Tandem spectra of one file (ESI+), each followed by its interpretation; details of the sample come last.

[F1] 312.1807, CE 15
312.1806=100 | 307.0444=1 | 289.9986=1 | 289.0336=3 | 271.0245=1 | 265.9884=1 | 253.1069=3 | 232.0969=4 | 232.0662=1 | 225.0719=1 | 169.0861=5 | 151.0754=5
Tentative composition C16H26NO5+. Another ion of the same compound would help confirm this.
Assigned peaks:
  151.0754 C9H11O2+
  169.0861 C9H13O3+
  232.0969 C13H14NO3+ (C3H12O2 lost)
  253.1069 C13H17O5+ (C3H9N lost)
  312.1806 C16H26NO5+ (precursor)

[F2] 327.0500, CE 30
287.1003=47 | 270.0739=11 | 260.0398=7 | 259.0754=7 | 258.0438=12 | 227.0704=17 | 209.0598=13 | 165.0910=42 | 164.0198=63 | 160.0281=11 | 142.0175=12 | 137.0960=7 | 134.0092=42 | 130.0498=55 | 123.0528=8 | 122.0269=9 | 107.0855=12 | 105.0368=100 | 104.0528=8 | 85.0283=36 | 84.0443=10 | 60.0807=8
Small ions: 130.0498 C5H8NO3+, 107.0855 C8H11+, 85.0283 C4H5O2+, 84.0443 C4H6NO+, 60.0807 C3H10N+.

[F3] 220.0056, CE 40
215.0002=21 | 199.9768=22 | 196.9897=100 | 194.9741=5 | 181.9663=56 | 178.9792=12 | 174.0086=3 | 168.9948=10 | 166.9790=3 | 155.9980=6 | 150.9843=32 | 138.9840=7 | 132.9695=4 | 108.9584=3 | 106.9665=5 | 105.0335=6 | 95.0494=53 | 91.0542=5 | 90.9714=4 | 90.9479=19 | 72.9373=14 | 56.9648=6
Not annotated.

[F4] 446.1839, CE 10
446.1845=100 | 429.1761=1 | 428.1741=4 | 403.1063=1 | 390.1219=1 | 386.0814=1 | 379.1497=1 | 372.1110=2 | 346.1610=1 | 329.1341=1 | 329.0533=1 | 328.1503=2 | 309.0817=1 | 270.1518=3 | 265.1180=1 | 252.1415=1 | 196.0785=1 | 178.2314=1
Precursor loses H2O to 428.1741, C4H8 to 390.1219, C6H8O6 to 270.1518.

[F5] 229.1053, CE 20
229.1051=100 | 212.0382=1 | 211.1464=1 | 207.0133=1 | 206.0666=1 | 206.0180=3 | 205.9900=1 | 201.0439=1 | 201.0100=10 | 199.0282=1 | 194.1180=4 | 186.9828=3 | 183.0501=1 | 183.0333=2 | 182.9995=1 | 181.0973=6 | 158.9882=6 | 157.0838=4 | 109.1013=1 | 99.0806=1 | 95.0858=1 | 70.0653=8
Small ions: 109.1013 C8H13+, 99.0806 C6H11O+, 70.0653 C4H8N+.

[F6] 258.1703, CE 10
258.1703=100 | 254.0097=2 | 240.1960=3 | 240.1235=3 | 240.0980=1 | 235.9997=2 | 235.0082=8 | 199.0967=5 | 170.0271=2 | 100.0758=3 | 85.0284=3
Ion formula C13H24NO4+; adduct and structure open. This scan alone may not settle the call.

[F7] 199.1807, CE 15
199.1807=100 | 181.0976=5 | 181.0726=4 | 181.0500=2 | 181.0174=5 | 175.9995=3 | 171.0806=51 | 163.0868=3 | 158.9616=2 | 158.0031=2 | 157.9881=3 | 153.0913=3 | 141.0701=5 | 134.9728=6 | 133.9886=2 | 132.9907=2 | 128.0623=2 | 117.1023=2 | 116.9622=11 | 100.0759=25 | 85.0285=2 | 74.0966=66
C11H23N2O+; most likely C11H22N2O as [M+H]+. No structure assigned. Likely class: Organic carbonic acids and derivatives.
Assigned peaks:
  74.0966 C4H12N+
  100.0759 C5H10NO+ (C6H13N lost)
  199.1807 C11H23N2O+ (precursor)
Chance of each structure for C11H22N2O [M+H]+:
  3-cyclohexyl-1,1-diethylurea, CCN(CC)C(=O)NC1CCCCC1, p=0.18
  not listed, p=0.82

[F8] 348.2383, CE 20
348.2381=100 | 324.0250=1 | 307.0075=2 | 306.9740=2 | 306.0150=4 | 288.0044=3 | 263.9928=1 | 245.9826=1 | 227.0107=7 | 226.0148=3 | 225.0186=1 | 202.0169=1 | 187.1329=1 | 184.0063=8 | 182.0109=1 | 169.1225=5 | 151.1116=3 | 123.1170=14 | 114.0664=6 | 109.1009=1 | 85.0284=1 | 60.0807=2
Small ions: 169.1225 C10H17O2+, 123.1170 C9H15+, 114.0664 C4H8N3O+, 109.1009 C8H13+, 85.0284 C4H5O2+, 60.0807 C3H10N+.

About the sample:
Source given for the study: Homo sapiens
Dataset: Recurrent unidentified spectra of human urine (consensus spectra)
